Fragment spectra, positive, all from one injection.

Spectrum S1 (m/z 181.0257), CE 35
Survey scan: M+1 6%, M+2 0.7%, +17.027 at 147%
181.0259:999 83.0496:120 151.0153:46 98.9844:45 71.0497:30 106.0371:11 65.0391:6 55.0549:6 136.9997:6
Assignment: C5H10O5P+; most likely C5H9O5P as [M+H]+. No structure assigned. Confidence 0.70. It comes off at 2.4 min.
Candidates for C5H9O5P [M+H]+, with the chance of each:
  O=P12OCC(CO)(CO1)CO2 31%
  O=P1(O)OCC2(COC2)CO1 (in silico) 6%
  none of these 63%
Peaks:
  181.0259: C5H10O5P+ (precursor)
  151.0153: C4H8O4P+ (CH2O lost)
  136.9997: C3H6O4P+ (C2H4O lost)
  98.9844: H4O4P+ (C5H6O lost)
  83.0496: C5H7O+ (H3PO4 lost)
  71.0497: C4H7O+ (CH3O4P lost)
  65.0391: C5H5+ (H5O5P lost)
  55.0549: C4H7+ (CH3O5P lost)

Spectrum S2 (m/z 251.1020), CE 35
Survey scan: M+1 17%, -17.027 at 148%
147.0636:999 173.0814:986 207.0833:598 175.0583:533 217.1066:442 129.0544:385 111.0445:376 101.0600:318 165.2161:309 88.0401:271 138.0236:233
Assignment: Tentative composition C7H20N2NaO4S+. Another ion of the same compound would help confirm this. It comes off at 2.5 min.

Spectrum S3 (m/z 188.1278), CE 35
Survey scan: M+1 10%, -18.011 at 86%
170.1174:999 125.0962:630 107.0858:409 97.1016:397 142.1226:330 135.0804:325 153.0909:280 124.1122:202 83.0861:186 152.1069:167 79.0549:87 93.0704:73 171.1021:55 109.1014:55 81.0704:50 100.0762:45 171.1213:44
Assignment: [M+H]+ of C9H17NO3; best candidate, uncertain: 9-amino-9-oxononanoic acid, NC(=O)CCCCCCCC(=O)O. Class: Fatty Acyls. Confidence 0.53. It comes off at 2.6 min.
Candidates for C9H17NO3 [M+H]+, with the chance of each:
  9-amino-9-oxononanoic acid, NC(=O)CCCCCCCC(=O)O 53%
  8-amino-7-oxononanoic acid, CC(N)C(=O)CCCCCC(=O)O 7%
  8-amino-2-methyl-8-oxooctanoic acid, CC(CCCCCC(N)=O)C(=O)O 5%
  none of these 35%
Peaks:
  171.1021: C9H15O3+ (NH3 lost)
  170.1174: C9H16NO2+ (H2O lost)
  153.0909: C9H13O2+ (H2O + NH3 lost)
  152.1069: C9H14NO+ (2 H2O lost)
  142.1226: C8H16NO+ (CH2O2 lost)
  135.0804: C9H11O+ (2 H2O + NH3 lost)
  125.0962: C8H13O+ (CH5NO2 lost)
  124.1122: C8H14N+ (CH2O2 + H2O lost)
  109.1014: C8H13+ (CH5NO3 lost)
  107.0858: C8H11+ (CH7NO3 lost)
  100.0762: C5H10NO+ (C4H8O2 lost)
  97.1016: C7H13+ (C2H5NO3 lost)
  93.0704: C7H9+ (C2H9NO3 lost)
  83.0861: C6H11+ (C3H7NO3 lost)
  81.0704: C6H9+ (C3H9NO3 lost)
  79.0549: C6H7+ (C3H11NO3 lost)

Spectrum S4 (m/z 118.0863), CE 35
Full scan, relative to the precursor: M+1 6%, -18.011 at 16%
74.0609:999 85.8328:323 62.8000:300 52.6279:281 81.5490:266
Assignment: Composition C5H12NO2+; not identified further. This scan alone may not settle the call. Much of the strong signal is not assigned to this ion. It comes off at 2.7 min.

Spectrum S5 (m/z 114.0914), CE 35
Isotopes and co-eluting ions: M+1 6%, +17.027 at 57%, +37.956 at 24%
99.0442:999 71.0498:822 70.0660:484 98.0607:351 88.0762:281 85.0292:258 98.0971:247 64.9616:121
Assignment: Composition C6H12NO+; not identified further. Confidence 0.96. It comes off at 2.7 min.
Peaks:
  98.0607: C5H8NO+ (CH4 lost)
  88.0762: C4H10NO+ (C2H2 lost)
  71.0498: C4H7O+ (C2H5N lost)
  70.0660: C4H8N+ (C2H4O lost)

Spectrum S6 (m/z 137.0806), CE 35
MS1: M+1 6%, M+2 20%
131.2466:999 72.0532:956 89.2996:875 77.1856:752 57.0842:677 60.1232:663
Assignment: Tentative composition C5H13O4+. This scan alone may not settle the call. Much of the strong signal is not assigned to this ion. It comes off at 2.7 min.

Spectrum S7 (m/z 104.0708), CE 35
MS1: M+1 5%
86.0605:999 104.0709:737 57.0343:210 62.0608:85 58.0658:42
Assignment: Tentatively 3-aminoisobutanoic acid, CC(CN)C(=O)O or a related isomer (C4H9NO2, [M+H]+). Confidence 0.70. It comes off at 2.8 min.
Candidates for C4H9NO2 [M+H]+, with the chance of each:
  3-aminoisobutanoic acid, CC(CN)C(=O)O 40%
  none of these 60%
Peaks:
  104.0709: C4H10NO2+ (precursor)
  86.0605: C4H8NO+ (H2O lost)
  62.0608: C2H8NO+ (C2H2O lost)
  58.0658: C3H8N+ (CH2O2 lost)
  57.0343: C3H5O+ (CH5NO lost)

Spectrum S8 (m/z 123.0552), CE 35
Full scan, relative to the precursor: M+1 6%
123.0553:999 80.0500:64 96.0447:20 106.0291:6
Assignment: [M+H]+ of C6H6N2O, probably Nicotinamide, NC(=O)c1cccnc1. Class: Pyridines and derivatives. Confidence 0.88. It comes off at 2.8 min.
Candidates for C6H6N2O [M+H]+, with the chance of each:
  Nicotinamide, NC(=O)c1cccnc1 88%
  none of these 12%
Peaks:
  123.0553: C6H7N2O+ (precursor)
  106.0291: C6H4NO+ (NH3 lost)
  96.0447: C5H6NO+ (HCN lost)
  80.0500: C5H6N+ (HNCO lost)

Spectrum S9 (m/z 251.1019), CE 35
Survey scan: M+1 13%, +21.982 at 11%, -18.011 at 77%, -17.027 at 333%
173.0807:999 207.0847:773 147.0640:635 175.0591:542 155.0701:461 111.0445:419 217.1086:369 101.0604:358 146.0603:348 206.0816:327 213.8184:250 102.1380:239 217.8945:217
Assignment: Tentative composition C12H15N2O4+. This scan alone may not settle the call. It comes off at 2.8 min.

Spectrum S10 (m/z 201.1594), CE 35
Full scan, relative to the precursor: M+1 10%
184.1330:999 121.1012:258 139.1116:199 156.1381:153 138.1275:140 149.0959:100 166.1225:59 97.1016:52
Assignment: [M+H]+ of C10H20N2O2; best candidate, uncertain: decanediamide, NC(=O)CCCCCCCCC(N)=O. Class: Fatty Acyls. Confidence 0.63. It comes off at 2.9 min.
Candidates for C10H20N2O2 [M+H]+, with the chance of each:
  decanediamide, NC(=O)CCCCCCCCC(N)=O 63%
  2-methylnonanediamide, CC(CCCCCCC(N)=O)C(N)=O 3%
  none of these 34%
Peaks:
  184.1330: C10H18NO2+ (NH3 lost)
  166.1225: C10H16NO+ (H2O + NH3 lost)
  156.1381: C9H18NO+ (CH3NO lost)
  139.1116: C9H15O+ (CH6N2O lost)
  138.1275: C9H16N+ (CH5NO2 lost)
  121.1012: C9H13+ (CH8N2O2 lost)
  97.1016: C7H13+ (C3H8N2O2 lost)

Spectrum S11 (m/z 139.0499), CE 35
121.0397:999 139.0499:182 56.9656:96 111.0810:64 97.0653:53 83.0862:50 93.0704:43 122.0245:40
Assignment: Composition C6H7N2O2+; not identified further. This scan alone may not settle the call. Confidence 0.98. The spectrum may be mixed. It comes off at 2.9 min.
Candidates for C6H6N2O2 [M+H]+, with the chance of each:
  Urocanic acid, O=C(O)C=Cc1cnc[nH]1 29%
  2-aminonicotinic acid, Nc1ncccc1C(=O)O 11%
  Nicoxamat, O=C(NO)c1cccnc1 9%
  none of these 51%
Peaks:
  139.0499: C6H7N2O2+ (precursor)
  122.0245: C6H4NO2+ (NH3 lost)
  121.0397: C6H5N2O+ (H2O lost)

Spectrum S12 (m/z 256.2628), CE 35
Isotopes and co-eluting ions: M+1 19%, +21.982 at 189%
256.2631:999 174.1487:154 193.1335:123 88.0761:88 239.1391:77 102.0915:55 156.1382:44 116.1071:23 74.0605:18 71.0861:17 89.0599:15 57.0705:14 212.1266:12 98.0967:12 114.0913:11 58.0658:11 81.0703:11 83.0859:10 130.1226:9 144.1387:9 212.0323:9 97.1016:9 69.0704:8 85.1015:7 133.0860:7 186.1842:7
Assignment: [M+H]+ of C16H33NO; probably Palmitamide, CCCCCCCCCCCCCCCC(N)=O or a near isomer. It comes off at 3.0 min.

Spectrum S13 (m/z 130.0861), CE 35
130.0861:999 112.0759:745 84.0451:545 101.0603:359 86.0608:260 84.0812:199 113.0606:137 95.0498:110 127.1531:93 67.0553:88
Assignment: C6H12NO2+; most likely C6H11NO2 as [M+H]+. No structure assigned. Confidence 0.82. The spectrum may be mixed. It comes off at 3.0 min.
Peaks:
  130.0861: C6H12NO2+ (precursor)
  113.0606: C6H9O2+ (NH3 lost)
  112.0759: C6H10NO+ (H2O lost)
  101.0603: C5H9O2+ (CH3N lost)
  95.0498: C6H7O+ (H2O + NH3 lost)
  86.0608: C4H8NO+ (C2H4O lost)
  84.0812: C5H10N+ (CH2O2 lost)
  84.0451: C4H6NO+ (C2H6O lost)
  67.0553: C5H7+ (CH5NO2 lost)

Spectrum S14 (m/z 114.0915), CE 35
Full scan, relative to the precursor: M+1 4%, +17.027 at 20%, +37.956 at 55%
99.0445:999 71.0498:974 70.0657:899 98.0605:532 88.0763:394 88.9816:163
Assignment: Composition C6H12NO+; not identified further. Confidence 0.96. It comes off at 3.1 min.
Peaks:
  98.0605: C5H8NO+ (CH4 lost)
  88.0763: C4H10NO+ (C2H2 lost)
  71.0498: C4H7O+ (C2H5N lost)
  70.0657: C4H8N+ (C2H4O lost)

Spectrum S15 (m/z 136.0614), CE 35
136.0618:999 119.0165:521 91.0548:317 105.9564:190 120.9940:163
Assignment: Tentative composition C5H6N5+. The spectrum may be mixed. It comes off at 3.1 min.

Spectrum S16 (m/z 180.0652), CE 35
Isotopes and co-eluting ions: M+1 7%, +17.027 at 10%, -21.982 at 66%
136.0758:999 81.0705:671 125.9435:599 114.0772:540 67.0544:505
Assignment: Tentative composition C9H10NO3+. Confidence 0.55. It comes off at 3.1 min.
Candidates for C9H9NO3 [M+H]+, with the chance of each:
  4-Acetamidobenzoic acid, CC(=O)Nc1ccc(C(=O)O)cc1 27%
  none of these 73%
Peaks:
  136.0758: C8H10NO+ (CO2 lost)
  81.0705: C6H9+ (C3HNO3 lost)
  67.0544: C5H7+ (C4H3NO3 lost)

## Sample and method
Species: Mus musculus
MS platform: Thermo Q Exactive Orbitrap
Material: maternal serum
Health: normal pregnancy (euglycemic)
Time: embryonic day 12
Treatment: 13C-glucose infusion of dam for 3 hours
Genotype: wild type dam
This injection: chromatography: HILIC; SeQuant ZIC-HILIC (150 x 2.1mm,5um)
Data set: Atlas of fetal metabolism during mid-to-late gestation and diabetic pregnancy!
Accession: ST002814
